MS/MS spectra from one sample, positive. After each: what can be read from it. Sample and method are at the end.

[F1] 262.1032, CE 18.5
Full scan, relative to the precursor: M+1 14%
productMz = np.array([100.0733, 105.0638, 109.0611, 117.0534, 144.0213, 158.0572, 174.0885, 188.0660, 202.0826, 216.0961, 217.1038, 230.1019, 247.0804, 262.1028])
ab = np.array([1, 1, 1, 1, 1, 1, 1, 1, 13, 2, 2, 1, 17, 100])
assignment = ["", "", "C5H10NaO+ (loss of C7H7NO3)", "C5H9O3+ (loss of C7H8NNaO)", "", "C8H9NNaO+ (loss of C4H8O3)", "C9H13NNaO+ (loss of C3H4O3)", "C9H11NNaO2+ (loss of C3H6O2)", "C10H13NNaO2+ (loss of C2H4O2)", "", "", "", "C11H14NNaO4+•", "precursor"]
Assignment: Ion formula probably C12H17NNaO4+. This ion alone may not settle the call. Estimated probability 0.80. Elutes at 280 s.

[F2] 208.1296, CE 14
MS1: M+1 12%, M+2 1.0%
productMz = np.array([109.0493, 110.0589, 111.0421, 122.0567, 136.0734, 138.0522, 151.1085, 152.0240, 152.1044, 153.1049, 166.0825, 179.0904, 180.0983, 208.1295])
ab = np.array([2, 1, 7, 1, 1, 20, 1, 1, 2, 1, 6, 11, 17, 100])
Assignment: Losses from the precursor: C2H4 to 180.0983, C3H6 to 166.0825. Formula: undetermined. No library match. Elutes at 264 s.

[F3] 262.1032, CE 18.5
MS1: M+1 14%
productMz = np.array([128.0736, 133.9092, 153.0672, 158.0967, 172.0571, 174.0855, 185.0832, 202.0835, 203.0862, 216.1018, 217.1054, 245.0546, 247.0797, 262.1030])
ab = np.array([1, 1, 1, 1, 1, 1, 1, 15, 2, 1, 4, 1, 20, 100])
assignment = ["", "", "", "", "", "", "", "C12H12NO2+ (loss of H5NaO2)", "", "", "C11H16NNaO2+•", "", "C11H14NNaO4+•", "precursor"]
Assignment: Ion formula probably C12H17NNaO4+. This ion alone may not settle the call. Estimated probability 0.85. Elutes at 264 s.

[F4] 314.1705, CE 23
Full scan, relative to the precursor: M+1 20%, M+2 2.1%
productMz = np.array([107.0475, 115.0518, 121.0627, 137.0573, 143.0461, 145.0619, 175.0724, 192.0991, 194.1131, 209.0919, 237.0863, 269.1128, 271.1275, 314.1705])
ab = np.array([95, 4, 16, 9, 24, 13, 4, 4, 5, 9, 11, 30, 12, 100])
assignment = ["C7H7O+", "", "", "", "C5H12KO2+ (loss of C9H17NO2)", "", "", "", "", "C10H18KO2+ (loss of C4H11NO2)", "C11H18KO3+ (loss of C3H11NO)", "C12H22KO4+ (loss of C2H7N)", "C12H24KO4+ (loss of C2H5N)", "precursor"]
Assignment: Ion formula probably C14H29KNO4+. This ion alone may not settle the call. Estimated probability 0.69. Elutes at 296 s.

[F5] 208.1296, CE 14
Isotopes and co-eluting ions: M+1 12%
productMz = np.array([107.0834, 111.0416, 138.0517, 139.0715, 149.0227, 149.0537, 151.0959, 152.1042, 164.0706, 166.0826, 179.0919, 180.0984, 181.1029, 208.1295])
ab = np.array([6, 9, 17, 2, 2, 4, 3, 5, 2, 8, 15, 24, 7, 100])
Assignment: Losses from the precursor: C2H4 to 180.0984, C3H6 to 166.0826. Formula: undetermined. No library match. Elutes at 276 s.

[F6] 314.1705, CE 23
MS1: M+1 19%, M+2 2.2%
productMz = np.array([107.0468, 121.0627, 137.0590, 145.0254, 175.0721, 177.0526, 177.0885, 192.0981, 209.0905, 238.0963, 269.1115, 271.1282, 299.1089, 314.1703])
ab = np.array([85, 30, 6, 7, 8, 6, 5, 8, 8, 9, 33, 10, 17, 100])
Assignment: Ion formula probably C14H29KNO4+. This ion alone may not settle the call. Elutes at 288 s.

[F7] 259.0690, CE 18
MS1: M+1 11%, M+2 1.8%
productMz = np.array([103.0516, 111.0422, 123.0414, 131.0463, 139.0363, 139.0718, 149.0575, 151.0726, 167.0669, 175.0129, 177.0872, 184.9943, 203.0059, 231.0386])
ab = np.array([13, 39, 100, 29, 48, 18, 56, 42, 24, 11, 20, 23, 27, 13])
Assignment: Losses from the precursor: C2H4 to 231.0386, C4H8 to 203.0059. Formula: undetermined. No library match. Elutes at 257 s.

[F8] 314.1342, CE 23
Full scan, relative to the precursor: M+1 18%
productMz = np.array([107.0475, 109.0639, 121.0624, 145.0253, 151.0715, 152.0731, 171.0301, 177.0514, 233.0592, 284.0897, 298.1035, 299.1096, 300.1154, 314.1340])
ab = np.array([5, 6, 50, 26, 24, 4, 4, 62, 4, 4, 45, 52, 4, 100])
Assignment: Formula: undetermined. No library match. Elutes at 271 s.

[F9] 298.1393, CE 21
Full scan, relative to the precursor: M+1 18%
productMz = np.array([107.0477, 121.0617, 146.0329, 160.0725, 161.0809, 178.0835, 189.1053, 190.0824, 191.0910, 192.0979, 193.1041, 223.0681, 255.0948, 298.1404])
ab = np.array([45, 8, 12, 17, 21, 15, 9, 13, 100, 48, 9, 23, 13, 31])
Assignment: Formula: undetermined. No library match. Elutes at 257 s.

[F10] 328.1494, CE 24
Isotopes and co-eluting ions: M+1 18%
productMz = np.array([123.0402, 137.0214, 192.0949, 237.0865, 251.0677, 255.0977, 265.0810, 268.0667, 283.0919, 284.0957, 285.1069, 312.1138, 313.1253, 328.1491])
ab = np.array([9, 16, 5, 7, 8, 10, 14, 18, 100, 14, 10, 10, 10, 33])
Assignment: Losses from the precursor: C2H7N to 283.0919. Formula: undetermined. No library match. Elutes at 292 s.

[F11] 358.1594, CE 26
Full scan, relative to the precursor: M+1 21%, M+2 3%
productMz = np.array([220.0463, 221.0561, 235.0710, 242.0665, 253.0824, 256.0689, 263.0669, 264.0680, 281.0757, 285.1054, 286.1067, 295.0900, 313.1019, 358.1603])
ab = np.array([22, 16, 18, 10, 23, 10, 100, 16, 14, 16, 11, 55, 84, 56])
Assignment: Losses from the precursor: C2H7N to 313.1019. Formula: undetermined. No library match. Elutes at 271 s.

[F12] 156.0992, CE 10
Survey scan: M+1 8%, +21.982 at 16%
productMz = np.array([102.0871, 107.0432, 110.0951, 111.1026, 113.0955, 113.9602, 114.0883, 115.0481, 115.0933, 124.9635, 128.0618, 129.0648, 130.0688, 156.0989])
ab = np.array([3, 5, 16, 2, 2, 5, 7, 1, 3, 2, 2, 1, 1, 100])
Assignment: Losses from the precursor: C2H2O to 114.0883, CH2O2 to 110.0951. Low-mass fragments fit 110.0951 C7H12N+. Formula: undetermined. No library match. Elutes at 280 s.

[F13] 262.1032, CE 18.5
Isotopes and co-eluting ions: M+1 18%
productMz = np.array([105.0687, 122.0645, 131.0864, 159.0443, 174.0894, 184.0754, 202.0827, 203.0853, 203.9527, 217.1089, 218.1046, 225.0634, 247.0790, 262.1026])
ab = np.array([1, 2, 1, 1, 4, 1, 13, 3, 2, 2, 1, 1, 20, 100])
assignment = ["C8H9+ (loss of C4H8NNaO4)", "", "", "", "C11H12NO+ (loss of CH5NaO3)", "", "C10H13NNaO2+ (loss of C2H4O2)", "", "", "", "", "", "C11H14NNaO4+•", "precursor"]
Assignment: Ion formula probably C12H17NNaO4+. This ion alone may not settle the call. Estimated probability 0.85. Elutes at 294 s.

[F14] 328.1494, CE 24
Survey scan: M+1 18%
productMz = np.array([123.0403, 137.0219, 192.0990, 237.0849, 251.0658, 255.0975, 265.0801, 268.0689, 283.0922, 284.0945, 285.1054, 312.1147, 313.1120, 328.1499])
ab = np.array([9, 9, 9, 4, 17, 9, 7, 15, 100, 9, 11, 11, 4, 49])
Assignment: Losses from the precursor: C2H7N to 283.0922. Formula: undetermined. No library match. Elutes at 279 s.

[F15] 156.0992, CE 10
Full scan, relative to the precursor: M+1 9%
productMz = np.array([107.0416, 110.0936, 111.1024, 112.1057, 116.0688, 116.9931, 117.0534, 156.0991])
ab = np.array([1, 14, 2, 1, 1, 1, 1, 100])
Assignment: Losses from the precursor: CH2O2 to 110.0936. Low-mass fragments fit 116.0688 C5H10NO2+. Formula: undetermined. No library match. Elutes at 271 s.

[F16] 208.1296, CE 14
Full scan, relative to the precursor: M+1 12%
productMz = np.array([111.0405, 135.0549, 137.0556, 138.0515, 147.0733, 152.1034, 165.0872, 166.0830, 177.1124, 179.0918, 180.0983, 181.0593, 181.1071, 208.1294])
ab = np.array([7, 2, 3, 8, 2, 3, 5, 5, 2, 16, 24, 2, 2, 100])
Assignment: Losses from the precursor: C2H4 to 180.0983, C3H6 to 166.0830. Formula: undetermined. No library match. Elutes at 296 s.

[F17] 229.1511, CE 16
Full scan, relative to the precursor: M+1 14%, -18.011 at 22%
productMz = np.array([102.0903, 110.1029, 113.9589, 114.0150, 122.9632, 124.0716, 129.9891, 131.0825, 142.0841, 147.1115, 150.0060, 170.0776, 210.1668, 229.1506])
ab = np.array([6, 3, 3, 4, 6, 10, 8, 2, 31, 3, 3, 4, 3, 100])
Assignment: Losses from the precursor: C3H9N to 170.0776. Low-mass fragments fit 147.1115 C6H15N2O2+. Formula: undetermined. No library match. Elutes at 276 s.

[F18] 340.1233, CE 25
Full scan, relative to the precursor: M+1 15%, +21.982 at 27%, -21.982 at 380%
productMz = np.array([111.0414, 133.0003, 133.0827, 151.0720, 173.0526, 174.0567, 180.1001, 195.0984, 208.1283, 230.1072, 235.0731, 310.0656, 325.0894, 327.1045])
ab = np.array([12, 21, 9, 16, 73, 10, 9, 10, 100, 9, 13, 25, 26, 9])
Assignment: Formula: undetermined. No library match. Elutes at 257 s.

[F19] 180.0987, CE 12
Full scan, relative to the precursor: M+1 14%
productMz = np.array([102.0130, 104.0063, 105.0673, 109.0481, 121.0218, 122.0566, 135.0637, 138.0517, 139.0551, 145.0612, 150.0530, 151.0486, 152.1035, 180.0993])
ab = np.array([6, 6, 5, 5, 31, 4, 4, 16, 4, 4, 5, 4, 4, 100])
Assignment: Losses from the precursor: CO to 152.1035, H2O + NH3 to 145.0612, C3H6 to 138.0517, C2H5NO2 to 105.0673. Low-mass fragments fit 109.0481 C3H9O4+. Formula: undetermined. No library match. Elutes at 263 s.

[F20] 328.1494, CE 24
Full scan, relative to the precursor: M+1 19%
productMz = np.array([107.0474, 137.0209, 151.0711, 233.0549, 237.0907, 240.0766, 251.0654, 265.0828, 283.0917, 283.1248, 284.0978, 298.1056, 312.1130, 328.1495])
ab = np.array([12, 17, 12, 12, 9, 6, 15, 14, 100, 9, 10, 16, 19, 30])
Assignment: Losses from the precursor: C2H7N to 283.0917. Formula: undetermined. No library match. Elutes at 305 s.

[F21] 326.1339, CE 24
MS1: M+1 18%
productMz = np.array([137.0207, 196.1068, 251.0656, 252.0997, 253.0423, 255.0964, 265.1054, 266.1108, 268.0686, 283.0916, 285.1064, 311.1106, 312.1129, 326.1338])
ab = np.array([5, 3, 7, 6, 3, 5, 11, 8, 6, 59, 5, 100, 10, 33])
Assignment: Formula: undetermined. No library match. Elutes at 280 s.

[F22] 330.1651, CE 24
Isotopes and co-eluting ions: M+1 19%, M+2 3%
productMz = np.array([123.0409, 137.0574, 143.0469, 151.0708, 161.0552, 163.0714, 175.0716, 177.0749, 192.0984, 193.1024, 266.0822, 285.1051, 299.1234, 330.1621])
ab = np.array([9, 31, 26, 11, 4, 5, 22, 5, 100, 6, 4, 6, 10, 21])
assignment = ["C5H8NaO2+", "", "", "C7H12NaO2+ (loss of C10H13NO2)", "C8H10NaO2+ (loss of C9H15NO2)", "C8H12NaO2+ (loss of C9H13NO2)", "C9H12NaO2+ (loss of C8H13NO2)", "", "C9H15NNaO2+ (loss of C8H10O2)", "", "", "", "C16H20NaO4+ (loss of CH5N)", "precursor"]
Assignment: Ion formula probably C17H25NNaO4+. A better scan would help confirm this. Estimated probability 0.70. Elutes at 265 s.

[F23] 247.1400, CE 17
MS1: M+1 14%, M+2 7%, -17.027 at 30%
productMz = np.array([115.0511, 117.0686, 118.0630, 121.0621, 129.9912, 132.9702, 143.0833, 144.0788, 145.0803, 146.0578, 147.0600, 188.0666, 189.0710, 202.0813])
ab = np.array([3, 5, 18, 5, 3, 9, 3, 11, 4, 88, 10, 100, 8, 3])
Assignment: Losses from the precursor: C3H9N to 188.0666. Formula: undetermined. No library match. Elutes at 261 s.

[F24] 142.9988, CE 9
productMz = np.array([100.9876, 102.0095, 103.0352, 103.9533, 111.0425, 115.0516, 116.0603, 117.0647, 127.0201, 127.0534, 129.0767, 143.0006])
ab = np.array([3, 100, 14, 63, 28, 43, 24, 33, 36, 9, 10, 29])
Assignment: Formula: undetermined. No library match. Elutes at 272 s.

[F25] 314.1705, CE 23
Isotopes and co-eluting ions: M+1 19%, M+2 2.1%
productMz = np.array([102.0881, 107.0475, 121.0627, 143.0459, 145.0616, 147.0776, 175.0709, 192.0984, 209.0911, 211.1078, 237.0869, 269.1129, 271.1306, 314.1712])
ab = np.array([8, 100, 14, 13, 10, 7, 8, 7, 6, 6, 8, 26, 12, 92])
assignment = ["", "C7H7O+", "", "C5H12KO2+ (loss of C9H17NO2)", "", "", "", "", "C10H18KO2+ (loss of C4H11NO2)", "C10H20KO2+ (loss of C4H9NO2)", "C11H18KO3+ (loss of C3H11NO)", "C12H22KO4+ (loss of C2H7N)", "", "precursor"]
Assignment: Ion formula probably C14H29KNO4+. This ion alone may not settle the call. Estimated probability 0.77. Elutes at 304 s.

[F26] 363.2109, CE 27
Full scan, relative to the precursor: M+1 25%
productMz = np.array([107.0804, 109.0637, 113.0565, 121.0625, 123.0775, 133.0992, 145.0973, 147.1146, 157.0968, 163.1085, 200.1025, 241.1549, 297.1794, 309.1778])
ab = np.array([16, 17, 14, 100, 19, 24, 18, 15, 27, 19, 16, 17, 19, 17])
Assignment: Losses from the precursor: 3 H2O to 309.1778. Low-mass fragments fit 133.0992 C10H13+, 107.0804 C3H11N2O2+. Formula: undetermined. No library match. Elutes at 288 s.

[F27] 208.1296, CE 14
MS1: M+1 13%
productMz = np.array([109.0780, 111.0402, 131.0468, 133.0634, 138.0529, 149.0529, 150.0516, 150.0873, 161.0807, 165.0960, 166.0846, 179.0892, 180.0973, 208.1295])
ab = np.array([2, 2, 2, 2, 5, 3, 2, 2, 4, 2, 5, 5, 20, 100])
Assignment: Losses from the precursor: C2H4 to 180.0973. Formula: undetermined. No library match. Elutes at 304 s.

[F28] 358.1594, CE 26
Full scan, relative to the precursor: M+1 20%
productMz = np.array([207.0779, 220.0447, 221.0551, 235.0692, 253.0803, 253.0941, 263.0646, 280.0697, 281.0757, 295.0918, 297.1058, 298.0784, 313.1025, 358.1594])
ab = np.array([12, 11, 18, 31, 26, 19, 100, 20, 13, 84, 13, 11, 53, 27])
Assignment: Losses from the precursor: C2H7N to 313.1025. Formula: undetermined. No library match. Elutes at 280 s.

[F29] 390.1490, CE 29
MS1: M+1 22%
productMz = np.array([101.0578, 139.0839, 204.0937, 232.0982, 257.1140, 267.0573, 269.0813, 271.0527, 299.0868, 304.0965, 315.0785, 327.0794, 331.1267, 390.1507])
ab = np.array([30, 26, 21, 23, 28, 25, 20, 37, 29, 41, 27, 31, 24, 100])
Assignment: Losses from the precursor: C3H9NO2 to 299.0868. Formula: undetermined. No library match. Elutes at 265 s.

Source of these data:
Organism: Homo sapiens
Mass spectrometer: Agilent 6550 QTOF
This injection: clinical group: unexplained infertility; material: follicular fluid; method: RPLC positive mode; sample source: Follicular fluid; fertility status: UI
Study: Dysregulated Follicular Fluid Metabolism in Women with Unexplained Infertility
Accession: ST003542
